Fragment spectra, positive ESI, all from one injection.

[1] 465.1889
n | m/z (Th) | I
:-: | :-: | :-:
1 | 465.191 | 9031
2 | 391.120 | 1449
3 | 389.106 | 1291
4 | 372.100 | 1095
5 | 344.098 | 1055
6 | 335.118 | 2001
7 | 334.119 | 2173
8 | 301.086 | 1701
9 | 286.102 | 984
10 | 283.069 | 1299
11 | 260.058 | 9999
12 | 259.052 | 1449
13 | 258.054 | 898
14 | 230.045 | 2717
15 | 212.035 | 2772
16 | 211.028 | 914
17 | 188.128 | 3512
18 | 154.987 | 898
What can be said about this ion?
Ranked ion formulas (unconfirmed): C21H30N4O6P+, score 0.26. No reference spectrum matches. RT 0.8 min.

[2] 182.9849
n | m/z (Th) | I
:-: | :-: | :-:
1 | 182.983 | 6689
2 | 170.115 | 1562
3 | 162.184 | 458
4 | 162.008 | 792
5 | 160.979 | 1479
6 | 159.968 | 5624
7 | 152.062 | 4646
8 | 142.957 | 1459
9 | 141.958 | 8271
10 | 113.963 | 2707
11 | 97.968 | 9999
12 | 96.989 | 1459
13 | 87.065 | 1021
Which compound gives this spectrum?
Likely iron adduct ion: FeC5H7N2O2+. Estimated probability 0.70. RT 0.8 min.

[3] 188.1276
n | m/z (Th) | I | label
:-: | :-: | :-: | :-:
1 | 188.128 | 9999 | C9H18NO3+ (precursor)
2 | 171.121 | 601 | 
3 | 171.091 | 188 | 
4 | 170.116 | 1666 | C9H16NO2+ (loss of H2O)
5 | 143.118 | 454 | 
6 | 97.973 | 491 | 
7 | 95.049 | 527 | C6H7O+ (loss of C3H11NO2)
Which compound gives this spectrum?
Ion C9H18NO3+, likely [M+H]+ of C9H17NO3; structure open. Estimated probability 0.89. RT 0.8 min.
Candidates for C9H17NO3 [M+H]+, with the chance of each: Hyacinthacine A4, CC1CCC2C(O)C(O)C(CO)N12 0.19; 8a-methyl-2,3,5,6,7,8-hexahydro-1H-indolizine-1,2,8-triol, CC12C(O)CCCN1CC(O)C2O 0.08; OCC12CCCN1CC(O)C(O)C2 0.07; none of these 0.66

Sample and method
Mass spectrometer: maXis
Preparation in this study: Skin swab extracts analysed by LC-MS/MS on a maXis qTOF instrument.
Sample: run type: pooled QC
Data set: skin swabs
